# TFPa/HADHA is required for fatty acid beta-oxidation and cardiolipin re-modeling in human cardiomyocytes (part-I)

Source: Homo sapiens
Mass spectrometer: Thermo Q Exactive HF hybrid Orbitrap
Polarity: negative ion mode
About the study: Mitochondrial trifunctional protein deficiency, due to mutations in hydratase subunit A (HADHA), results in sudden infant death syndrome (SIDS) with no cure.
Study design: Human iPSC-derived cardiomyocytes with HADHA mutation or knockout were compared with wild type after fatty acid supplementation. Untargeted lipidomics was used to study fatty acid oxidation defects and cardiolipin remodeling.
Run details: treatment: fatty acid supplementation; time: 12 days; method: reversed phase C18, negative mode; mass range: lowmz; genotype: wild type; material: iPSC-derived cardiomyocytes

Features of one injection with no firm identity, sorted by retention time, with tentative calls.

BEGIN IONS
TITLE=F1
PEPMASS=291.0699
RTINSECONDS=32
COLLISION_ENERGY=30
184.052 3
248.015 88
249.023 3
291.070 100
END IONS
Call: [M-H]- of C15H16O4S; a weak lead is 4-((4-Isopropoxyphenyl)sulfonyl)phenol, CC(C)Oc1ccc(S(=O)(=O)c2ccc(O)cc2)cc1 or something close to it. (p = 0.61).
Assigned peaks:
291.070: C15H15O4S- precursor
248.015: C12H8O4S-•
Chance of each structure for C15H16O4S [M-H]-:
4-((4-Isopropoxyphenyl)sulfonyl)phenol, CC(C)Oc1ccc(S(=O)(=O)c2ccc(O)cc2)cc1 0.22
other 0.78

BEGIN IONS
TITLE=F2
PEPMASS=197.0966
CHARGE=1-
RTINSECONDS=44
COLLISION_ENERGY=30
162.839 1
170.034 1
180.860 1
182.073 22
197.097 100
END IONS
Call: Candidate ion formulas, none certain: C6H17N2O3S-, score 0.11.

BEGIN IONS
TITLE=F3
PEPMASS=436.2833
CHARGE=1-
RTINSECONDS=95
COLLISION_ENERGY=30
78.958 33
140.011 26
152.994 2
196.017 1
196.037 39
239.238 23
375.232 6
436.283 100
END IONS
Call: Ion formula C21H43NO6P-; adduct and structure open.

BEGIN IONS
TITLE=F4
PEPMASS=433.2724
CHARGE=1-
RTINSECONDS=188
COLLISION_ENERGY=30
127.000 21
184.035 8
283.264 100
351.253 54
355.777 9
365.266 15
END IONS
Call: Candidate ion formulas, none certain: C22H42O6P-, score 0.18.

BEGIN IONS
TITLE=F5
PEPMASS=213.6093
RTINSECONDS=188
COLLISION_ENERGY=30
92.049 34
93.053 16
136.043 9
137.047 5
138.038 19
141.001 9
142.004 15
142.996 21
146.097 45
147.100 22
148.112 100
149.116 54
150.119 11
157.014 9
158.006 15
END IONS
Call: No confident match or formula. The spectrum may be mixed.

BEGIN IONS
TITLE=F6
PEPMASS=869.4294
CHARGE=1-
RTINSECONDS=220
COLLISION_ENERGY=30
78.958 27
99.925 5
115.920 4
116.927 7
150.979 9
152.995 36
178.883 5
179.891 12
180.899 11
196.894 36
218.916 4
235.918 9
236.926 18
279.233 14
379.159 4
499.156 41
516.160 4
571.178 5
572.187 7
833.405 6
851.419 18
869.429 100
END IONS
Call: Losses from the precursor: H2O to 851.419, 2 H2O to 833.405.

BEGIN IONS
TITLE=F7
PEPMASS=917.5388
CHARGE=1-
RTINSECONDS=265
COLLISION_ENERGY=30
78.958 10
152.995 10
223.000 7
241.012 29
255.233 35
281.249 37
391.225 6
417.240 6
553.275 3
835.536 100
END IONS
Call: Probably PI 37:4, C46H81O13P, as [M+HCOO]-. Another ion of the same compound would help confirm this. (p = 0.78).
Assigned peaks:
835.536: C43H80O13P-
391.225: C19H36O6P-
281.249: C18H33O2-
255.233: C16H31O2-
241.012: C6H10O8P-
223.000: C6H8O7P-
152.995: C3H6O5P-

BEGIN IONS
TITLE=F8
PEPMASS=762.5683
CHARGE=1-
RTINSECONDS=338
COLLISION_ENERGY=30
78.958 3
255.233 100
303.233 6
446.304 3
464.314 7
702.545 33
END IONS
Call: C41H81NO9P-; most likely C40H80NO7P as [M+HCOO]-. No structure assigned. (p = 0.73).
Assigned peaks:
702.545: C39H77NO7P-
464.314: C23H47NO6P-
303.233: C20H31O2-
255.233: C16H31O2-

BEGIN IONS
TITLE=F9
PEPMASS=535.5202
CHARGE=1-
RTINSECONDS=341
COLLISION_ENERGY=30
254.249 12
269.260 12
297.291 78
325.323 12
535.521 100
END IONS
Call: C34H67N2O2-; most likely C34H68N2O2 as [M-H]-. No structure assigned. (p = 0.81).
Assigned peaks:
535.521: C34H67N2O2- precursor
325.323: C20H41N2O-
297.291: C18H37N2O-
269.260: C16H33N2O-
254.249: C16H32NO-
Chance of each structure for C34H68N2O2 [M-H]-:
N-[2-(hexadecanoylamino)ethyl]hexadecanamide, CCCCCCCCCCCCCCCC(=O)NCCNC(=O)CCCCCCCCCCCCCCC 0.12
CCCCCCCCCCCCCCCCCC(=O)NCCNC(=O)CCCCCCCCCCCCC (in silico) 0.10
other 0.78

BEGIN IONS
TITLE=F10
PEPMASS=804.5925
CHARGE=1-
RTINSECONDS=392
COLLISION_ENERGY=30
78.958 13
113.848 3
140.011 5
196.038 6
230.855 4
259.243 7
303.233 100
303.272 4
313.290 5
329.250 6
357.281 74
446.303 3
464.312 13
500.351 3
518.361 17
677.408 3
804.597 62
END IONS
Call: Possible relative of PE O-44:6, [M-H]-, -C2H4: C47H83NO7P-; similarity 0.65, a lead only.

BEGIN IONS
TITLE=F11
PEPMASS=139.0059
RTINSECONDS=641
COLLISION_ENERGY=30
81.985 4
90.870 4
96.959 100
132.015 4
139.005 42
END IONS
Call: Likely inorganic or metal-containing ion. (p = 0.65)

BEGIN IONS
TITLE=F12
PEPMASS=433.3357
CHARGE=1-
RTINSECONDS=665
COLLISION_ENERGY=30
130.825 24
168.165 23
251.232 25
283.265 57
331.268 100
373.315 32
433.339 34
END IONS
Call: Candidate ion formulas, none certain: C24H49O4S-, score 0.09. Losses from the precursor: C2H4O2 to 373.315.

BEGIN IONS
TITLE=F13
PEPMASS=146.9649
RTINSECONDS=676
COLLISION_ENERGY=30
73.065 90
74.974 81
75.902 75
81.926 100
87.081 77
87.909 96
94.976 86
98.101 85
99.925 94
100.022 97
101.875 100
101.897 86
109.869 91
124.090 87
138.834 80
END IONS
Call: Likely inorganic or metal-containing ion. (p = 0.65)

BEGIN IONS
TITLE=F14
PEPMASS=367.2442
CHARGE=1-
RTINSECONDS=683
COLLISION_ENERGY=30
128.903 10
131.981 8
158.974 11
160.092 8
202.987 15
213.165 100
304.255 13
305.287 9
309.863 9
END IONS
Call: Candidate ion formulas, none certain: C28H31-, score 0.09.

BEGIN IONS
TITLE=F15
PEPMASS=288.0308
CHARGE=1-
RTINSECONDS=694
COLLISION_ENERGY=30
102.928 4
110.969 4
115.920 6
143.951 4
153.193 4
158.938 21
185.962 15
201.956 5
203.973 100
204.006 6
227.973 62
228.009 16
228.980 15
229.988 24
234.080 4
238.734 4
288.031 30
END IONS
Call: Likely inorganic or metal-containing ion. (p = 0.80)

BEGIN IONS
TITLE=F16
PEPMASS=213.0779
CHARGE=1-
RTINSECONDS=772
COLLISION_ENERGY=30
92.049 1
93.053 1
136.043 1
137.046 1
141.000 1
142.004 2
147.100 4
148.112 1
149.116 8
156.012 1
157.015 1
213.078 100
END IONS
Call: Losses from the precursor: C4H8 to 157.015.
